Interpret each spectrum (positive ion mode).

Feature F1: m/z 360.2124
add_peak(84.0450, 6) (C4H6NO+); add_peak(86.0970, 100) (C5H12N+); add_peak(102.0552, 6) (C4H8NO2+); add_peak(118.0864, 5) (C5H12NO2+); add_peak(132.1019, 23) (C6H14NO2+); add_peak(183.1127, 16) (C9H15N2O2+); add_peak(198.1128, 5) (C10H16NO3+); add_peak(215.1389, 39) (C10H19N2O3+); add_peak(229.1182, 25) (C10H17N2O4+); add_peak(243.1337, 28) (C11H19N2O4+); add_peak(244.1176, 6) (C11H18NO5+); add_peak(247.1289, 6) (C10H19N2O5+); add_peak(261.1443, 29) (C11H21N2O5+ (C5H9NO lost)); add_peak(360.2144, 11) (C16H30N3O6+ (precursor))
What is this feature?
Tentatively Ile-Glu-Val, CCC(C)C(N)C(=O)NC(CCC(=O)O)C(=O)NC(C(=O)O)C(C)C or a related isomer (C16H29N3O6, [M+H]+). Retention time: 3.6 min.
Possible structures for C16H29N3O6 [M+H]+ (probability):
- Ile-Glu-Val, CCC(C)C(N)C(=O)NC(CCC(=O)O)C(=O)NC(C(=O)O)C(C)C (43%)
- Leu-Glu-Val, CC(C)CC(N)C(=O)NC(CCC(=O)O)C(=O)NC(C(=O)O)C(C)C (9%)
- something else (48%)

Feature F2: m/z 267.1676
add_peak(86.0971, 15) (C5H12N+); add_peak(93.0706, 7) (C7H9+); add_peak(116.0707, 6) (C5H10NO2+); add_peak(120.0811, 28) (C8H10N+); add_peak(149.0963, 6) (C10H13O+); add_peak(151.0761, 6) (C9H11O2+); add_peak(154.0838, 35) (C6H13NNaO2+); add_peak(165.0911, 6) (C10H13O2+); add_peak(189.0922, 7); add_peak(203.1063, 7); add_peak(207.1007, 8); add_peak(209.0794, 11); add_peak(249.1091, 9); add_peak(267.1680, 100) (C12H24N2NaO3+ (precursor))
Annotation?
Tentatively Leucylleucine, CC(C)CC(N)C(=O)NC(CC(C)C)C(=O)O or a related isomer (C12H24N2O3, [M+Na]+). Likely class: Carboxylic acids and derivatives. Retention time: 3.6 min.
Possible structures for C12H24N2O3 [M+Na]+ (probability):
- Leucylleucine, CC(C)CC(N)C(=O)NC(CC(C)C)C(=O)O (39%)
- something else (61%)

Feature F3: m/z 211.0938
add_peak(80.9485, 12); add_peak(95.0497, 11) (C6H7O+); add_peak(95.0858, 5) (C7H11+); add_peak(99.0445, 29) (C5H7O2+); add_peak(109.0652, 10) (C7H9O+); add_peak(123.0805, 4) (C8H11O+ (CH5NaO3 lost)); add_peak(135.0805, 4) (C9H11O+ (H5NaO3 lost)); add_peak(151.1119, 4); add_peak(153.0522, 27) (C6H10NaO3+ (C3H6O lost)); add_peak(153.0909, 3) (C9H13O2+ (H3NaO2 lost)); add_peak(165.0910, 3); add_peak(169.1223, 9); add_peak(193.0841, 11) (C9H14NaO3+ (H2O lost)); add_peak(211.0941, 100) (C9H16NaO4+ (precursor))
Annotation?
Ion C9H16NaO4+, likely [M+Na]+ of C9H16O4; structure open. Retention time: 3.7 min.
Possible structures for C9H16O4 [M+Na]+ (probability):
- Azelaic acid, O=C(O)CCCCCCCC(=O)O (28%)
- Eucommiol, OCCC1C(CO)=C(CO)CC1O (5%)
- something else (67%)

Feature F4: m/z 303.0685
add_peak(85.0289, 1) (C4H5O2+); add_peak(86.0969, 1); add_peak(102.0553, 1); add_peak(113.0235, 1) (C5H5O3+); add_peak(145.0498, 4) (C6H9O4+); add_peak(158.1175, 18); add_peak(159.0651, 2) (C7H11O4+); add_peak(205.0704, 1) (C8H13O6+ (C2H3NaO3 lost)); add_peak(209.0419, 15) (C8H10NaO5+ (C2H6O4 lost)); add_peak(213.0367, 8) (C7H10NaO6+ (C3H6O3 lost)); add_peak(227.0524, 8) (C8H12NaO6+ (C2H4O3 lost)); add_peak(229.0322, 2) (C7H10NaO7+ (C3H6O2 lost)); add_peak(245.0771, 1); add_peak(303.0684, 100) (C10H16NaO9+ (precursor))
Best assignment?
Ion formula probably C10H16NaO9+. Retention time: 3.7 min.

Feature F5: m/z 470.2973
add_peak(84.0449, 40) (C4H6NO+); add_peak(86.0970, 100) (C5H12N+); add_peak(101.0713, 68) (C4H9N2O+); add_peak(116.0709, 29) (C5H10NO2+); add_peak(147.0767, 10) (C5H11N2O3+); add_peak(169.1333, 14) (C9H17N2O+); add_peak(187.1073, 42) (C8H15N2O3+); add_peak(197.1285, 10) (C10H17N2O2+); add_peak(199.1806, 57) (C11H23N2O+); add_peak(226.1182, 54) (C10H16N3O3+); add_peak(227.1025, 55) (C10H15N2O4+); add_peak(227.1752, 29) (C12H23N2O2+); add_peak(244.1298, 11) (C10H18N3O4+); add_peak(355.2344, 17) (C17H31N4O4+)
Best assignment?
Ion C22H40N5O6+, likely [M+H]+ of C22H39N5O6; structure open. Retention time: 3.7 min.

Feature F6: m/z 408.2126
add_peak(84.0450, 2); add_peak(84.0812, 3); add_peak(86.0970, 53) (C5H12N+); add_peak(120.0810, 100) (C8H10N+); add_peak(129.1024, 3); add_peak(130.0498, 3); add_peak(148.0603, 13) (C5H10NO4+); add_peak(157.9790, 2); add_peak(158.8509, 2); add_peak(162.1836, 2); add_peak(184.0732, 2); add_peak(233.1650, 66) (C14H21N2O+); add_peak(261.1422, 7); add_peak(261.1616, 9)
What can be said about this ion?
Ion C20H30N3O6+, likely [M+H]+ of C20H29N3O6; structure open. Likely class: Polypeptides. Retention time: 3.7 min.
Possible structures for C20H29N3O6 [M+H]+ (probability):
- Leu-Phe-Glu, CC(C)CC(N)C(=O)NC(Cc1ccccc1)C(=O)NC(CCC(=O)O)C(=O)O (28%)
- Ile-Phe-Glu, CCC(C)C(N)C(=O)NC(Cc1ccccc1)C(=O)NC(CCC(=O)O)C(=O)O (17%)
- something else (55%)

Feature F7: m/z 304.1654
add_peak(86.0971, 3); add_peak(98.0603, 3); add_peak(116.0709, 8) (C5H10NO2+); add_peak(130.0652, 19) (C9H8N+); add_peak(132.0808, 32) (C9H10N+); add_peak(144.0807, 43) (C10H10N+); add_peak(159.0916, 100) (C10H11N2+); add_peak(160.0758, 3); add_peak(170.0600, 27) (C11H8NO+); add_peak(241.1339, 2); add_peak(259.1442, 9) (C15H19N2O2+ (CH3NO lost)); add_peak(287.1388, 63) (C16H19N2O3+ (NH3 lost)); add_peak(304.1649, 4) (C16H22N3O3+ (precursor))
Which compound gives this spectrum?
Likely tryptophylvaline, CC(C)C(NC(=O)C(N)Cc1c[nH]c2ccccc12)C(=O)O or a close isomer (C16H21N3O3, [M+H]+). Likely class: Carboxylic acids and derivatives. Retention time: 3.8 min.
Possible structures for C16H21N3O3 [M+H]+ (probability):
- tryptophylvaline, CC(C)C(NC(=O)C(N)Cc1c[nH]c2ccccc12)C(=O)O (75%)
- something else (25%)

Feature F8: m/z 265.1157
add_peak(80.9486, 5); add_peak(84.0815, 7) (C5H10N+); add_peak(86.0969, 13) (C5H12N+); add_peak(120.0810, 33) (C8H10N+); add_peak(122.0718, 9) (C8H10O+•); add_peak(135.0813, 5) (C9H11O+); add_peak(145.1014, 6) (C11H13+); add_peak(152.0318, 24) (C5H7NNaO3+); add_peak(159.1170, 5); add_peak(166.0871, 8) (C9H12NO2+ (C2H6NNaO2 lost)); add_peak(218.9848, 10); add_peak(229.1224, 5); add_peak(247.1334, 10); add_peak(265.1169, 100) (C11H18N2NaO4+ (precursor))
Identity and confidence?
Ion C11H18N2NaO4+, likely [M+Na]+ of C11H18N2O4; structure open. Another ion of the same compound would help confirm this. Retention time: 3.8 min.

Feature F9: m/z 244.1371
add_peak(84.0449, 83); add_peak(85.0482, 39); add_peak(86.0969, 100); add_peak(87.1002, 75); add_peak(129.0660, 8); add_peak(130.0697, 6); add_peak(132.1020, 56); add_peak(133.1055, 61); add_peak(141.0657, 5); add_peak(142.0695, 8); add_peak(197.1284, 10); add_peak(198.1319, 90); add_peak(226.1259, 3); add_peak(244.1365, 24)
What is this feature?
Ion formula C11H19N2O4+; adduct and structure open. What was isolated is the M+1 isotope of that ion. Retention time: 3.8 min.

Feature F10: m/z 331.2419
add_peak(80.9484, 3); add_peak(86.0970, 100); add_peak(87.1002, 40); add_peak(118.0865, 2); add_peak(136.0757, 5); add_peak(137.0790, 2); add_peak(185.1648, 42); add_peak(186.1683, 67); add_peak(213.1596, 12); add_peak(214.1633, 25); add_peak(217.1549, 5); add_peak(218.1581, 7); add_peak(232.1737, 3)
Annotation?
Ion formula probably C16H32N3O4+. What was isolated is the M+1 isotope of that ion. Retention time: 3.8 min.

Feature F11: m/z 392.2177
add_peak(86.0970, 30) (C5H12N+); add_peak(116.0708, 32) (C5H10NO2+); add_peak(132.1020, 6) (C6H14NO2+); add_peak(136.0757, 34) (C8H10NO+); add_peak(149.0235, 30) (C8H5O3+); add_peak(150.0270, 14); add_peak(165.0547, 6) (C9H9O3+); add_peak(167.0343, 6) (C8H7O4+); add_peak(171.0582, 13); add_peak(183.1494, 21) (C10H19N2O+); add_peak(211.1443, 13) (C11H19N2O2+); add_peak(249.1597, 24) (C14H21N2O2+); add_peak(279.1339, 100) (C14H19N2O4+); add_peak(392.2188, 18) (C20H30N3O5+ (precursor))
Annotation?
Ion formula probably C20H30N3O5+. The call may need more than this one scan. Retention time: 3.8 min.
Possible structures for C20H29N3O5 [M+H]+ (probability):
- Leu-Tyr-Pro, CC(C)CC(N)C(=O)NC(Cc1ccc(O)cc1)C(=O)N1CCCC1C(=O)O (11%)
- Ile-Tyr-Pro, CCC(C)C(N)C(=O)NC(Cc1ccc(O)cc1)C(=O)N1CCCC1C(=O)O (6%)
- something else (83%)

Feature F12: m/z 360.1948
add_peak(86.0970, 43) (C5H12N+); add_peak(102.0375, 15) (C4H8NS+); add_peak(116.0707, 24) (C5H10NO2+); add_peak(132.1015, 15) (C6H14NO2+); add_peak(145.0794, 40) (C6H13N2S+); add_peak(173.0743, 66) (C7H13N2OS+); add_peak(201.0692, 16) (C8H13N2O2S+); add_peak(201.1058, 32) (C9H17N2OS+); add_peak(201.1237, 13) (C9H17N2O3+); add_peak(217.1350, 21); add_peak(229.1186, 28) (C10H17N2O4+); add_peak(231.1704, 31) (C11H23N2O3+); add_peak(247.1107, 22) (C10H19N2O3S+); add_peak(360.1953, 100) (C16H30N3O4S+ (precursor))
What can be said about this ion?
Ion C16H30N3O4S+, likely [M+H]+ of C16H29N3O4S; structure open. Retention time: 3.8 min.
Possible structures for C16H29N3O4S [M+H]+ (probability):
- Ile-Met-Pro, CCC(C)C(N)C(=O)NC(CCSC)C(=O)N1CCCC1C(=O)O (14%)
- Leu-Met-Pro, CSCCC(NC(=O)C(N)CC(C)C)C(=O)N1CCCC1C(=O)O (13%)
- Met-Leu-Pro, CSCCC(N)C(=O)NC(CC(C)C)C(=O)N1CCCC1C(=O)O (10%)
- Met-Ile-Pro, CCC(C)C(NC(=O)C(N)CCSC)C(=O)N1CCCC1C(=O)O (6%)
- something else (57%)

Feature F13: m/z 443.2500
add_peak(86.0969, 20) (C5H12N+); add_peak(116.0710, 11) (C5H10NO2+); add_peak(169.0971, 4); add_peak(183.1494, 8) (C10H19N2O+); add_peak(185.0924, 3); add_peak(187.1075, 3); add_peak(199.1805, 6) (C11H23N2O+); add_peak(211.1446, 5) (C11H19N2O2+); add_peak(215.1035, 3); add_peak(215.1390, 3); add_peak(217.1183, 11) (C9H17N2O4+); add_peak(227.1755, 5) (C12H23N2O2+); add_peak(229.1546, 100) (C11H21N2O3+); add_peak(328.2230, 3)
What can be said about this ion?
Ion formula probably C20H35N4O7+. Retention time: 3.8 min.

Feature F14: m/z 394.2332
add_peak(86.0970, 99) (C5H12N+); add_peak(120.0810, 53) (C8H10N+); add_peak(136.0760, 10) (C8H10NO+); add_peak(166.0862, 38) (C9H12NO2+); add_peak(182.0809, 14) (C9H12NO3+); add_peak(183.1125, 6) (C9H15N2O2+); add_peak(185.1648, 100) (C10H21N2O+); add_peak(186.0913, 7) (C12H12NO+); add_peak(213.1597, 30) (C11H21N2O2+); add_peak(231.1131, 8) (C13H15N2O2+); add_peak(295.1292, 22) (C14H19N2O5+ (C6H13N lost)); add_peak(309.2034, 21); add_peak(334.1987, 7); add_peak(351.2253, 24)
What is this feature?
Tentatively Leu-Val-Tyr, CC(C)CC(N)C(=O)NC(C(=O)NC(Cc1ccc(O)cc1)C(=O)O)C(C)C or a related isomer (C20H31N3O5, [M+H]+). Likely class: Polypeptides. Retention time: 3.9 min.

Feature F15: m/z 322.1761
add_peak(86.0969, 21) (C5H12N+); add_peak(120.0811, 73) (C8H10N+); add_peak(129.1025, 13) (C6H13N2O+); add_peak(131.0489, 3); add_peak(149.0598, 3); add_peak(157.0974, 31) (C7H13N2O2+); add_peak(166.0862, 100) (C9H12NO2+); add_peak(175.1193, 5); add_peak(177.1023, 31) (C10H13N2O+); add_peak(192.0658, 6) (C10H10NO3+); add_peak(209.0919, 3); add_peak(223.1077, 69) (C11H15N2O3+ (C5H9NO lost)); add_peak(277.1542, 3); add_peak(322.1738, 6) (C16H24N3O4+ (precursor))
Identity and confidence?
Likely Val-Gly-Phe, CC(C)C(N)C(=O)NCC(=O)NC(Cc1ccccc1)C(=O)O or a close isomer (C16H23N3O4, [M+H]+). Likely class: Polypeptides. Retention time: 3.9 min.
Possible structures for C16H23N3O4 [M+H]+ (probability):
- Val-Gly-Phe, CC(C)C(N)C(=O)NCC(=O)NC(Cc1ccccc1)C(=O)O (74%)
- something else (26%)

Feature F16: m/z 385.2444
add_peak(86.0970, 39) (C5H12N+); add_peak(116.0709, 81) (C5H10NO2+); add_peak(127.0867, 95) (C6H11N2O+); add_peak(155.0815, 100) (C7H11N2O2+); add_peak(169.1332, 18) (C9H17N2O+); add_peak(171.1131, 32) (C8H15N2O2+); add_peak(225.1603, 14) (C12H21N2O2+); add_peak(226.1546, 16) (C11H20N3O2+); add_peak(229.1545, 20) (C11H21N2O3+); add_peak(254.1490, 26); add_peak(270.1822, 17) (C13H24N3O3+); add_peak(322.2495, 10); add_peak(340.2602, 13); add_peak(385.2442, 13) (C18H33N4O5+ (precursor))
What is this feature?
Ion C18H33N4O5+, likely [M+H]+ of C18H32N4O5; structure open. Retention time: 3.9 min.

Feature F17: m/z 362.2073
add_peak(86.0969, 12) (C5H12N+); add_peak(116.0708, 99) (C5H10NO2+); add_peak(120.0810, 100) (C8H10N+); add_peak(185.1650, 7) (C10H21N2O+); add_peak(213.1613, 3); add_peak(219.1491, 58) (C13H19N2O+); add_peak(220.1539, 2); add_peak(247.1437, 16) (C14H19N2O2+); add_peak(263.1390, 8) (C14H19N2O3+ (C5H9NO lost)); add_peak(362.2065, 4) (C19H28N3O4+ (precursor))
Identity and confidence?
Tentatively Phe-Val-Pro, CC(C)C(NC(=O)C(N)Cc1ccccc1)C(=O)N1CCCC1C(=O)O or a related isomer (C19H27N3O4, [M+H]+). Likely class: Carboxylic acids and derivatives. Retention time: 3.9 min.
Possible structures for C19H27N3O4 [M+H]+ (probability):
- Phe-Val-Pro, CC(C)C(NC(=O)C(N)Cc1ccccc1)C(=O)N1CCCC1C(=O)O (9%)
- Val-Phe-Pro, CC(C)C(N)C(=O)NC(Cc1ccccc1)C(=O)N1CCCC1C(=O)O (7%)
- something else (84%)

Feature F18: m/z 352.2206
add_peak(86.0970, 3); add_peak(87.0558, 9) (C3H7N2O+); add_peak(114.0915, 10) (C6H12NO+); add_peak(120.0809, 13) (C8H10N+); add_peak(140.0683, 7) (C5H11NNaO2+); add_peak(150.0525, 6) (C6H9NNaO2+); add_peak(154.0837, 10) (C6H13NNaO2+); add_peak(159.1128, 97) (C7H15N2O2+); add_peak(166.0864, 11) (C9H12NO2+); add_peak(187.1077, 16) (C8H15N2O3+); add_peak(239.1364, 37) (C10H20N2NaO3+); add_peak(253.1521, 10) (C11H22N2NaO3+ (C5H9NO lost)); add_peak(352.2204, 100) (C16H31N3NaO4+ (precursor))
Best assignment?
Ion formula probably C16H31N3NaO4+. Retention time: 4.0 min.

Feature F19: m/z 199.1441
add_peak(81.0702, 15) (C6H9+); add_peak(84.9604, 31); add_peak(86.0970, 42) (C5H12N+); add_peak(93.0703, 13) (C7H9+); add_peak(95.0498, 13) (C6H7O+); add_peak(100.0760, 16) (C5H10NO+ (C5H9NO lost)); add_peak(109.1012, 15) (C8H13+ (C2H6N2O2 lost)); add_peak(111.0807, 23) (C7H11O+ (C3H8N2O lost)); add_peak(123.0804, 11) (C8H11O+ (C2H8N2O lost)); add_peak(139.0389, 24); add_peak(139.0753, 20) (C8H11O2+ (C2H8N2 lost)); add_peak(139.1117, 12) (C9H15O+ (CH4N2O lost)); add_peak(163.0755, 11); add_peak(171.1491, 100) (C9H19N2O+ (CO lost))
Annotation?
Ion formula probably C10H19N2O2+. Retention time: 4.0 min.

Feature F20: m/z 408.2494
add_peak(86.0970, 100) (C5H12N+); add_peak(120.0810, 7) (C8H10N+); add_peak(136.0757, 2); add_peak(182.0819, 3); add_peak(199.1805, 54) (C11H23N2O+); add_peak(227.1751, 12) (C12H23N2O2+); add_peak(295.1659, 3)
Which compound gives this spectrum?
Tentatively Leu-Ile-Tyr, CCC(C)C(NC(=O)C(N)CC(C)C)C(=O)NC(Cc1ccc(O)cc1)C(=O)O or a related isomer (C21H33N3O5, [M+H]+). Likely class: Polypeptides. Retention time: 4.0 min.
Possible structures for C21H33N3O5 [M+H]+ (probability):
- Leu-Leu-Tyr, CC(C)CC(N)C(=O)NC(CC(C)C)C(=O)NC(Cc1ccc(O)cc1)C(=O)O (16%)
- Ile-Leu-Tyr, CCC(C)C(N)C(=O)NC(CC(C)C)C(=O)NC(Cc1ccc(O)cc1)C(=O)O (9%)
- Leu-Ile-Tyr, CCC(C)C(NC(=O)C(N)CC(C)C)C(=O)NC(Cc1ccc(O)cc1)C(=O)O (6%)
- Ile-Ile-Tyr, CCC(C)C(N)C(=O)NC(C(=O)NC(Cc1ccc(O)cc1)C(=O)O)C(C)CC (4%)
- something else (65%)

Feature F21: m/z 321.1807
add_peak(80.9483, 2); add_peak(86.0970, 2); add_peak(189.1028, 2); add_peak(229.1350, 4); add_peak(230.1410, 2); add_peak(233.1667, 4); add_peak(257.1286, 8) (C15H17N2O2+ (C2H8O2 lost)); add_peak(258.1362, 13) (C15H18N2O2+•); add_peak(259.1440, 1); add_peak(261.1597, 25) (C15H21N2O2+ (C2H4O2 lost)); add_peak(289.1545, 69) (C16H21N2O3+ (CH4O lost)); add_peak(290.1622, 2); add_peak(321.1808, 100) (C17H25N2O4+ (precursor))
Best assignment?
Ion formula probably C17H25N2O4+. Retention time: 4.0 min.

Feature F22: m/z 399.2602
add_peak(86.0970, 100) (C5H12N+); add_peak(116.0710, 62) (C5H10NO2+); add_peak(141.1022, 7) (C7H13N2O+); add_peak(143.1180, 37) (C7H15N2O+); add_peak(157.1335, 28) (C8H17N2O+); add_peak(171.1128, 36) (C8H15N2O2+); add_peak(183.1492, 8) (C10H19N2O+); add_peak(185.1285, 45) (C9H17N2O2+); add_peak(211.1447, 7) (C11H19N2O2+); add_peak(215.1391, 49) (C10H19N2O3+); add_peak(229.1545, 18) (C11H21N2O3+); add_peak(239.1758, 13) (C13H23N2O2+); add_peak(284.1979, 16) (C14H26N3O3+); add_peak(300.1919, 8) (C14H26N3O4+ (C5H9NO lost))
What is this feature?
Tentatively Ile-Gly-Leu-Pro, CCC(C)C(N)C(=O)NCC(=O)NC(CC(C)C)C(=O)N1CCCC1C(=O)O or a related isomer (C19H34N4O5, [M+H]+). Likely class: Polypeptides. Retention time: 4.1 min.

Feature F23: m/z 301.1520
add_peak(84.0813, 2) (C5H10N+); add_peak(86.0970, 10) (C5H12N+); add_peak(90.0190, 2); add_peak(95.0499, 1); add_peak(107.0851, 1); add_peak(116.0708, 35) (C5H10NO2+); add_peak(129.1020, 3) (C6H13N2O+); add_peak(130.0495, 1); add_peak(142.1233, 2); add_peak(154.0843, 6) (C6H13NNaO2+); add_peak(158.0812, 4) (C7H12NO3+); add_peak(185.1317, 1); add_peak(188.0681, 58) (C9H11NNaO2+); add_peak(301.1520, 100) (C15H22N2NaO3+ (precursor))
What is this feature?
Ion C15H22N2NaO3+, likely [M+Na]+ of C15H22N2O3; structure open. Likely class: Carboxylic acids and derivatives. Retention time: 4.1 min.
Possible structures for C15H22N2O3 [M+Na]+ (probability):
- H-Leu-Phe-OH, CC(C)CC(N)C(=O)NC(Cc1ccccc1)C(=O)O (16%)
- H-Ile-Phe, CCC(C)C(N)C(=O)NC(Cc1ccccc1)C(=O)O (7%)
- something else (77%)

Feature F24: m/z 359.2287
add_peak(86.0969, 100) (C5H12N+); add_peak(87.0559, 5) (C3H7N2O+); add_peak(132.1022, 6) (C6H14NO2+); add_peak(141.1021, 14) (C7H13N2O+); add_peak(155.1177, 18) (C8H15N2O+); add_peak(166.0862, 7) (C9H12NO2+); add_peak(183.1125, 20) (C9H15N2O2+); add_peak(187.1083, 4) (C8H15N2O3+); add_peak(200.1393, 67) (C9H18N3O2+); add_peak(211.1077, 6) (C10H15N2O3+); add_peak(212.0915, 10) (C10H14NO4+); add_peak(228.1342, 24) (C10H18N3O3+); add_peak(229.1181, 7) (C10H17N2O4+); add_peak(246.1452, 10) (C10H20N3O4+)
What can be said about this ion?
Tentatively Asn-Leu-Ile, CCC(C)C(NC(=O)C(CC(C)C)NC(=O)C(N)CC(N)=O)C(=O)O or a related isomer (C16H30N4O5, [M+H]+). Likely class: Polypeptides. Retention time: 4.1 min.

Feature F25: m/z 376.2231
add_peak(80.9484, 2); add_peak(86.0969, 100) (C5H12N+); add_peak(116.0708, 81) (C5H10NO2+); add_peak(120.0810, 80) (C8H10N+); add_peak(176.0657, 4); add_peak(199.1808, 19) (C11H23N2O+); add_peak(227.1765, 3); add_peak(233.1646, 68) (C14H21N2O+); add_peak(261.1596, 12) (C15H21N2O2+)
Annotation?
Tentatively Leu-Phe-Pro, CC(C)CC(N)C(=O)NC(Cc1ccccc1)C(=O)N1CCCC1C(=O)O or a related isomer (C20H29N3O4, [M+H]+). Likely class: Carboxylic acids and derivatives. Retention time: 4.2 min.
Possible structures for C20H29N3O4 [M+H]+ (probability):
- Leu-Phe-Pro, CC(C)CC(N)C(=O)NC(Cc1ccccc1)C(=O)N1CCCC1C(=O)O (25%)
- Ile-Phe-Pro, CCC(C)C(N)C(=O)NC(Cc1ccccc1)C(=O)N1CCCC1C(=O)O (9%)
- Phe-Leu-Pro, CC(C)CC(NC(=O)C(N)Cc1ccccc1)C(=O)N1CCCC1C(=O)O (4%)
- Phe-Ile-Pro, CCC(C)C(NC(=O)C(N)Cc1ccccc1)C(=O)N1CCCC1C(=O)O (4%)
- something else (58%)

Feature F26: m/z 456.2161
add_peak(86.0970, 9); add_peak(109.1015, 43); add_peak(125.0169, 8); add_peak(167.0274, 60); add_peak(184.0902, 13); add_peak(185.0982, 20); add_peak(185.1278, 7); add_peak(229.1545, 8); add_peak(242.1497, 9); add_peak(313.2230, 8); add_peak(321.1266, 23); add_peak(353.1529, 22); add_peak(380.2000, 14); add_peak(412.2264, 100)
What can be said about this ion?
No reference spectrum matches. Candidate ion formulas, none certain: C21H34N3O6S+, score 0.55. The first would be C21H33N3O6S as [M+H]+. Under C21H34N3O6S+: fragments: 412.2264 C20H34N3O4S+, 380.2000 C19H30N3O3S+, 353.1529 C17H25N2O4S+, 321.1266 C16H21N2O3S+, 242.1497 C11H20N3O3+, 229.1545 C11H21N2O3+, 185.1278 C9H17N2O2+, 184.0902 C8H14N3S+, 167.0274 C7H7N2OS+, 125.0169 C5H5N2S+, 109.1015 C8H13+, 86.0970 C5H12N+. Losses from the precursor: CO2 to 412.2264. Retention time: 4.2 min.

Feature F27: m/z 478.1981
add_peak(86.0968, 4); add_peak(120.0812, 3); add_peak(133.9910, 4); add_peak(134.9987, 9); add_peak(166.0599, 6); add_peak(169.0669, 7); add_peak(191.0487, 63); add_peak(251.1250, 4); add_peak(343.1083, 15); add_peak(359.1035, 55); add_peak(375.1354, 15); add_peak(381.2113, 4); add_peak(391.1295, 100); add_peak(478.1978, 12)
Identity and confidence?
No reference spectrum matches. Candidate ion formulas, none certain: C21H33N3NaO6S+, score 0.13. Retention time: 4.2 min.

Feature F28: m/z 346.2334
add_peak(86.0969, 87) (C5H12N+); add_peak(101.0713, 10) (C4H9N2O+); add_peak(132.1019, 10) (C6H14NO2+); add_peak(142.1226, 25) (C8H16NO+); add_peak(143.1178, 5) (C7H15N2O+); add_peak(152.1069, 4) (C9H14NO+); add_peak(169.1334, 4) (C9H17N2O+); add_peak(187.1440, 100) (C9H19N2O2+); add_peak(197.1283, 5) (C10H17N2O2+); add_peak(215.1389, 42) (C10H19N2O3+); add_peak(233.1494, 33) (C10H21N2O4+); add_peak(243.1341, 3); add_peak(274.0856, 3); add_peak(328.2225, 3)
What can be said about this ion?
Tentatively Thr-Leu-Ile, CCC(C)C(NC(=O)C(CC(C)C)NC(=O)C(N)C(C)O)C(=O)O or a related isomer (C16H31N3O5, [M+H]+). Likely class: Polypeptides. Retention time: 4.3 min.
Possible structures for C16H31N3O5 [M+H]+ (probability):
- Thr-Ile-Ile, CCC(C)C(NC(=O)C(NC(=O)C(N)C(C)O)C(C)CC)C(=O)O (13%)
- Thr-Ile-Leu, CCC(C)C(NC(=O)C(N)C(C)O)C(=O)NC(CC(C)C)C(=O)O (7%)
- Thr-Leu-Ile, CCC(C)C(NC(=O)C(CC(C)C)NC(=O)C(N)C(C)O)C(=O)O (5%)
- something else (75%)

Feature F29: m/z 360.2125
add_peak(86.0969, 52) (C5H12N+); add_peak(88.0399, 5) (C3H6NO2+); add_peak(132.1019, 7) (C6H14NO2+); add_peak(133.0608, 2); add_peak(141.1022, 10) (C7H13N2O+); add_peak(156.1018, 11) (C8H14NO2+); add_peak(183.1127, 10) (C9H15N2O2+); add_peak(184.0965, 2); add_peak(200.1391, 2); add_peak(201.1233, 100) (C9H17N2O3+); add_peak(229.1180, 15) (C10H17N2O4+); add_peak(247.1287, 3); add_peak(289.0972, 4); add_peak(343.1435, 4)
Best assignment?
Tentatively Leu-Asp-Ile, CCC(C)C(NC(=O)C(CC(=O)O)NC(=O)C(N)CC(C)C)C(=O)O or a related isomer (C16H29N3O6, [M+H]+). Retention time: 4.3 min.
Possible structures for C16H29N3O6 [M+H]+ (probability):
- Ile-Asp-Ile, CCC(C)C(N)C(=O)NC(CC(=O)O)C(=O)NC(C(=O)O)C(C)CC (13%)
- Leu-Asp-Ile, CCC(C)C(NC(=O)C(CC(=O)O)NC(=O)C(N)CC(C)C)C(=O)O (8%)
- Ile-Asp-Leu, CCC(C)C(N)C(=O)NC(CC(=O)O)C(=O)NC(CC(C)C)C(=O)O (6%)
- Leu-Asp-Leu, CC(C)CC(N)C(=O)NC(CC(=O)O)C(=O)NC(CC(C)C)C(=O)O (6%)
- something else (67%)

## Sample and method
Source given for the study: environmental samples
Mass spectrometer: Q Exactive
Preparation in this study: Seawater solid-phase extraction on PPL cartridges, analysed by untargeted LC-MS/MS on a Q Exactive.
Extract: PPL solid-phase extraction
Material: coastal sea water DOM
Title: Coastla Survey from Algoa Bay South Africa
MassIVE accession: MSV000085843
